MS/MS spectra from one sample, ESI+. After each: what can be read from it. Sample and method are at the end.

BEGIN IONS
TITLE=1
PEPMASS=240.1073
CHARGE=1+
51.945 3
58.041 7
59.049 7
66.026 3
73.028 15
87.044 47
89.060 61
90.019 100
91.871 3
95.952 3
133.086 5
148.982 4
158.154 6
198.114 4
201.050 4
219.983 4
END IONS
Tentatively 2-[2-[2-(2-hydroxyethoxy)ethoxy]ethoxy]ethyl nitrate, O=[N+]([O-])OCCOCCOCCOCCO (C8H17NO7, [M+H]+). (p = 0.56). Elutes at 476 s.
Chance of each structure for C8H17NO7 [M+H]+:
2-[2-[2-(2-hydroxyethoxy)ethoxy]ethoxy]ethyl nitrate, O=[N+]([O-])OCCOCCOCCOCCO (56%)
not listed (44%)
Assigned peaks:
59.049 C3H7O+ loss of C5H11NO6
73.028 C3H5O2+ loss of C5H13NO5
87.044 C4H7O2+ loss of C4H11NO5
89.060 C4H9O2+ loss of C4H9NO5
90.019 C2H4NO3+ loss of C6H14O4
133.086 C6H13O3+ loss of C2H5NO4

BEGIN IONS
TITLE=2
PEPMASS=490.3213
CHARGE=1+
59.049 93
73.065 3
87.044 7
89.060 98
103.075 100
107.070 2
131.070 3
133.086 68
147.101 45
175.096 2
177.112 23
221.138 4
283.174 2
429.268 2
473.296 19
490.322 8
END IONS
[M+NH4]+ of C21H44O11, probably COCCOCCOCCOCCOCCOCCOCCOCCOCCOCCO. (p = 0.73). Elutes at 477 s.
Chance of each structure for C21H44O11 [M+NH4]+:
COCCOCCOCCOCCOCCOCCOCCOCCOCCOCCO (73%)
not listed (27%)
Assigned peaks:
59.049 C3H7O+
87.044 C4H7O2+
89.060 C4H9O2+
103.075 C5H11O2+ (*CCOCCOC)
133.086 C6H13O3+
147.101 C7H15O3+ (*CCOCCOCCOC)
177.112 C8H17O4+
473.296 C21H45O11+ loss of NH3
490.322 precursor

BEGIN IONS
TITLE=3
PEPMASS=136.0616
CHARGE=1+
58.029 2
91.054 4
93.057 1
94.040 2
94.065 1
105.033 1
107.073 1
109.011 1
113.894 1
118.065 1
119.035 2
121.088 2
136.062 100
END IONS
The ion is C5H6N5+. Elutes at 478 s.

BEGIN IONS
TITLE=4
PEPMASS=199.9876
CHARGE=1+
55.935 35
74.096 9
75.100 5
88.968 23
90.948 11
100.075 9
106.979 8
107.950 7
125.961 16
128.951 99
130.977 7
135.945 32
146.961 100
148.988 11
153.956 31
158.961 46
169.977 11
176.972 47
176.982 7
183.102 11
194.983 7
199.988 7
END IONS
Likely inorganic or metal-containing ion. (p = 0.80). Elutes at 478 s.

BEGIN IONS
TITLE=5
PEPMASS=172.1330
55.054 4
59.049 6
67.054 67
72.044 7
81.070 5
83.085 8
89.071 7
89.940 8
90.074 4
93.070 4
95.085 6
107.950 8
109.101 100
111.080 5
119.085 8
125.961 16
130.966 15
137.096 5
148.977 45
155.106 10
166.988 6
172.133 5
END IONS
C9H18NO2+; most likely C9H14O2 as [M+NH4]+. No structure assigned. (p = 0.90). Elutes at 479 s.
Assigned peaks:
55.054 C4H7+ loss of C5H11NO2
59.049 C3H7O+ loss of C6H11NO
67.054 C5H7+ loss of C4H11NO2
81.070 C6H9+ loss of C3H9NO2
83.085 C6H11+ loss of C3H7NO2
95.085 C7H11+ loss of C2H7NO2
109.101 C8H13+ loss of CH5NO2
111.080 C7H11O+ loss of C2H7NO
119.085 C9H11+ loss of 2 H2O + NH3
137.096 C9H13O+ loss of H2O + NH3
155.106 C9H15O2+ loss of NH3
172.133 precursor

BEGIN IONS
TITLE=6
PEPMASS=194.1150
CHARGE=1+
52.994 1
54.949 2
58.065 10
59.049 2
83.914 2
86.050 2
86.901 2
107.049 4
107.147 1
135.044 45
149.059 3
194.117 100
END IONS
Fragments with one fitting formula: 59.049 C3H7O+, 58.065 C3H8N+. No confident formula. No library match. Elutes at 479 s.

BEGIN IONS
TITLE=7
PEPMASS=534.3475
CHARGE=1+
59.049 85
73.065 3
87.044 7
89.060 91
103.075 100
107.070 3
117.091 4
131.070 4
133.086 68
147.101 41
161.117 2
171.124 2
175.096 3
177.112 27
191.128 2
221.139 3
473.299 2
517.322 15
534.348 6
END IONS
[M+NH4]+ of C23H48O12, probably COCCOCCOCCOCCOCCOCCOCCOCCOCCOCCOCCO. Class: Organooxygen compounds. (p = 0.72). Elutes at 484 s.
Chance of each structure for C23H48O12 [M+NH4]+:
COCCOCCOCCOCCOCCOCCOCCOCCOCCOCCOCCO (72%)
not listed (28%)
Assigned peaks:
59.049 C3H7O+
87.044 C4H7O2+
89.060 C4H9O2+
103.075 C5H11O2+ (*CCOCCOC)
131.070 C6H11O3+
133.086 C6H13O3+
147.101 C7H15O3+ (*CCOCCOCCOC)
177.112 C8H17O4+
517.322 C23H49O12+ loss of NH3
534.348 precursor

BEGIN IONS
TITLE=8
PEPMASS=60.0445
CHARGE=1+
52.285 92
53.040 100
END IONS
The ion is C2H6NO+. May be an in-source fragment. Much of the strong signal is not assigned to this ion. Elutes at 485 s.

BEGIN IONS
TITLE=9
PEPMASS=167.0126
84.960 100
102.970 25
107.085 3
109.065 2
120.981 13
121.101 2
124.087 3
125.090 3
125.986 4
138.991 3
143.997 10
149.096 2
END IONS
Likely inorganic or metal-containing ion. (p = 0.80). Elutes at 491 s.

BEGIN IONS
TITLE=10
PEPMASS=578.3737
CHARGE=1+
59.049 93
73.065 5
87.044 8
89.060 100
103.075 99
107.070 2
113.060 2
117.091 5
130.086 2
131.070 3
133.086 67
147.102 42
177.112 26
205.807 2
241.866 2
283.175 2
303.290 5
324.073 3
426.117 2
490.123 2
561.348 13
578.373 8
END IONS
[M+NH4]+ of C25H52O13, probably COCCOCCOCCOCCOCCOCCOCCOCCOCCOCCOCCOCCO. (p = 0.73). Elutes at 491 s.
Chance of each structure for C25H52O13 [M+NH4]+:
COCCOCCOCCOCCOCCOCCOCCOCCOCCOCCOCCOCCO (73%)
not listed (27%)
Assigned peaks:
59.049 C3H7O+
73.065 C4H9O+
87.044 C4H7O2+
89.060 C4H9O2+
103.075 C5H11O2+ (*CCOCCOC)
117.091 C6H13O2+
133.086 C6H13O3+
147.102 C7H15O3+ (*CCOCCOCCOC)
177.112 C8H17O4+
303.290 C18H39O3+
561.348 C25H53O13+ loss of NH3
578.373 precursor

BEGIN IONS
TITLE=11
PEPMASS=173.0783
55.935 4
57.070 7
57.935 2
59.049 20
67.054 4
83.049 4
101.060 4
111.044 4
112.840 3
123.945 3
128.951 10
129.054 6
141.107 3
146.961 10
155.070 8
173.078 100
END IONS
The ion is C6H14NaO4+. This ion alone may not settle the call. Elutes at 491 s.

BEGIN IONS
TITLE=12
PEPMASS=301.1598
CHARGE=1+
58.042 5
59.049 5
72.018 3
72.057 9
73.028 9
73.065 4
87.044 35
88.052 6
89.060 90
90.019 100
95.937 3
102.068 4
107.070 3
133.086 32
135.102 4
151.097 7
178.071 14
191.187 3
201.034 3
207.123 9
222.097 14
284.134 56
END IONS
Neutral losses: NH3 to 284.134. Fragments with one fitting formula: 151.097 C6H15O4+, 133.086 C6H13O3+, 89.060 C4H9O2+, 87.044 C4H7O2+, 73.028 C3H5O2+, 59.049 C3H7O+. Commonly read as 133.086 (polyethylene glycol unit), 89.060 (polyethylene glycol unit), though other structures fit. Formula candidates: C10H25N2O8+ (88% of fragment height). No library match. Elutes at 492 s.

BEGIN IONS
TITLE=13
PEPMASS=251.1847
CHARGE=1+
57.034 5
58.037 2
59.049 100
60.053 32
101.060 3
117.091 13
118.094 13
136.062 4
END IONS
Tentatively Tetrapropylene glycol, CC(O)COC(C)COC(C)COC(C)CO (C12H26O5, [M+H]+). (p = 0.67). Elutes at 496 s.
Chance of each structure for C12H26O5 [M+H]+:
Tetrapropylene glycol, CC(O)COC(C)COC(C)COC(C)CO (67%)
CC(O)COC(C)COCC(C)OCC(C)O (5%)
not listed (28%)
Assigned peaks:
57.034 C3H5O+ loss of C9H22O4
59.049 C3H7O+ loss of C9H20O4
117.091 C6H13O2+ loss of C6H14O3

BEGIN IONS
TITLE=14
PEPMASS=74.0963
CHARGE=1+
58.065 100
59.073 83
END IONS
C4H12N+; most likely C4H11N as [M+H]+. No structure assigned. Class: Organonitrogen compounds. (p = 0.98). Elutes at 499 s.
Chance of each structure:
N,N-Dimethylethylamine, CCN(C)C as [M+H]+ (30%)
Tetramethylammonium, C[N+](C)(C)C as [M]+ (13%)
Diethylamine, CCNCC as [M+H]+ (11%)
not listed (46%)
Assigned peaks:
58.065 C3H8N+ loss of CH4

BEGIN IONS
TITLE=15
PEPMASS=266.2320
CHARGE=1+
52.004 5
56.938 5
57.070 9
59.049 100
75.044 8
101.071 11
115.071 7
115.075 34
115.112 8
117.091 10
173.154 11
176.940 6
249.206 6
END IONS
Tentatively Tri(propylene glycol) butyl ether, CCCCOCC(C)OCC(C)OCC(C)O or a related isomer (C13H28O4, [M+NH4]+). (p = 0.53). Elutes at 500 s.
Chance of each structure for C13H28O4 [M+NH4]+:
Tri(propylene glycol) butyl ether, CCCCOCC(C)OCC(C)OCC(C)O (18%)
3-[3-(3-butoxypropoxy)propoxy]propan-1-ol, CCCCOCCCOCCCOCCCO (14%)
not listed (68%)
Assigned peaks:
57.070 C4H9+
59.049 C3H7O+
75.044 C3H7O2+ loss of C10H25NO2
115.075 C6H11O2+ loss of C7H21NO2
115.112 C7H15O+ loss of C6H17NO3
117.091 C6H13O2+ loss of C7H19NO2
173.154 C10H21O2+ loss of C3H11NO2
249.206 C13H29O4+ loss of NH3

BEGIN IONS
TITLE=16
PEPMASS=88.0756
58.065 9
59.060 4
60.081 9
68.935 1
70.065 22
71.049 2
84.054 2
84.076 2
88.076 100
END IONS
Ion formula probably C4H10NO+. The call may need more than this one scan. (p = 0.82). Elutes at 503 s.
Assigned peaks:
58.065 C3H8N+ loss of CH2O
60.081 C3H10N+ loss of CO
70.065 C4H8N+ loss of H2O
71.049 C4H7O+ loss of NH3
88.076 precursor

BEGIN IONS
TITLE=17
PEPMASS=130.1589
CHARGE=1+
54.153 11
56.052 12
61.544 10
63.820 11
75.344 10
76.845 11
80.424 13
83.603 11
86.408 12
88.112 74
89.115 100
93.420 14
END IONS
The ion is C8H20N+. Much of the strong signal is not assigned to this ion. Elutes at 504 s.

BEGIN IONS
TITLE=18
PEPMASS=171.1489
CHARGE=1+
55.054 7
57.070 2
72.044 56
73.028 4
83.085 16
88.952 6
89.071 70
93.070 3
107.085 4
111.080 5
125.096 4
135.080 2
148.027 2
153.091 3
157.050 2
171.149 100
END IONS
Tentatively 3-Cyclohexyl-1,1-dimethylurea, CN(C)C(=O)NC1CCCCC1 (C9H18N2O, [M+H]+). (p = 0.54). Elutes at 507 s.
Chance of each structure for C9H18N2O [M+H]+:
3-Cyclohexyl-1,1-dimethylurea, CN(C)C(=O)NC1CCCCC1 (54%)
not listed (46%)
Assigned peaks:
55.054 C4H7+ loss of C5H12N2O
72.044 C3H6NO+ loss of C6H13N
83.085 C6H11+ loss of C3H8N2O
89.071 C3H9N2O+ loss of C6H10
107.085 C8H11+ loss of CH8N2O
111.080 C7H11O+ loss of C2H8N2
125.096 C8H13O+ loss of CH6N2
171.149 precursor

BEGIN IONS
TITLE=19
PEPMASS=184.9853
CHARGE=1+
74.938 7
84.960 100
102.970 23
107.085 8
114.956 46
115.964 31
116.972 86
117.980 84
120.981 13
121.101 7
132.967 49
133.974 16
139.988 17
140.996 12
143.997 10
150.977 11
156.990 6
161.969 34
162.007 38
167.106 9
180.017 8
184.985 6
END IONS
Likely inorganic or metal-containing ion. (p = 0.80). Elutes at 509 s.

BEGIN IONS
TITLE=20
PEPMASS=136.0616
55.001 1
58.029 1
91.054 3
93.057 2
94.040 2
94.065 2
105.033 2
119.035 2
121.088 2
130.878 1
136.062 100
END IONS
The ion is C5H6N5+. Elutes at 509 s.

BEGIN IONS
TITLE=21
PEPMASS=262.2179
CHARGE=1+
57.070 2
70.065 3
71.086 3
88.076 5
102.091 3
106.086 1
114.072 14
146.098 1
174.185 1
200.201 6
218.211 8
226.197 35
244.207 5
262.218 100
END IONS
Neutral losses: H2O to 244.207, 2 H2O to 226.197. Fragments with one fitting formula: 102.091 C5H12NO+, 88.076 C4H10NO+, 71.086 C5H11+, 70.065 C4H8N+, 57.070 C4H9+. No confident formula. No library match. Elutes at 510 s.

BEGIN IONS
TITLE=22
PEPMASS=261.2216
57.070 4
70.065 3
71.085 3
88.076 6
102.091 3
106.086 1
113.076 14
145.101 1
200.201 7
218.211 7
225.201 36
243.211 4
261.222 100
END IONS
Neutral losses: H2O to 243.211, 2 H2O to 225.201. Fragments with one fitting formula: 71.085 C5H11+, 57.070 C4H9+. No confident formula. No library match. Elutes at 511 s.

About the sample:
Species: Komagataella phaffii
Acquired on: Q Exactive HF
Study design: Untargeted LC-MS/MS metabolomics of the yeast Komagataella phaffii measured in positive ion mode on a reverse phase column. The runs are three replicate injections with no treatment groups.
Method: reverse phase, positive mode, DDA, Q Exactive HF
Project: Komagataella phaffii metabolites RP ACN
Tags: yeast, RP, metabolites
